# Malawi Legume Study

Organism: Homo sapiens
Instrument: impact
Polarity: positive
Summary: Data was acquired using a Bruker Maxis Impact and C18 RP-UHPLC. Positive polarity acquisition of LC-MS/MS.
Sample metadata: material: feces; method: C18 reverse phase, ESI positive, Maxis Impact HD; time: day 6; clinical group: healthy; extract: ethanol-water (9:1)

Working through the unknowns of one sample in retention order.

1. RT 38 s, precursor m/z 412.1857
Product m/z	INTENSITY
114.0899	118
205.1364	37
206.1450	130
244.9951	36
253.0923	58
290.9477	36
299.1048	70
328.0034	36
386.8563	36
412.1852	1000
Best ion formula, uncertain: C20H27N3NaO5+. This ion alone may not settle the call.

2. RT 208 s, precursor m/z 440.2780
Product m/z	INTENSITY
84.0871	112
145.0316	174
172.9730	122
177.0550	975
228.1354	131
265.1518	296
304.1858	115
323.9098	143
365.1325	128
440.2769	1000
Formula candidates: C20H43NO7P+, score 0.12. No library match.

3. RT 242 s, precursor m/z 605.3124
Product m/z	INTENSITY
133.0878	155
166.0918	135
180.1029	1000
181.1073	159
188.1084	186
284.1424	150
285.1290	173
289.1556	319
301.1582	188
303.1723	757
No confident formula. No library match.

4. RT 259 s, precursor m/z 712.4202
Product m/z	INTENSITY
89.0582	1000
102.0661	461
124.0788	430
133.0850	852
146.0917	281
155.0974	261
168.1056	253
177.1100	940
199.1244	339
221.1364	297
Fragments with one fitting formula: 146.0917 C5H12N3O2+. No confident formula. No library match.

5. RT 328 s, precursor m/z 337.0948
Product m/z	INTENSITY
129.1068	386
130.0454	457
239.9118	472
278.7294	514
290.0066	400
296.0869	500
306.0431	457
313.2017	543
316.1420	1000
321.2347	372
No confident formula. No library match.
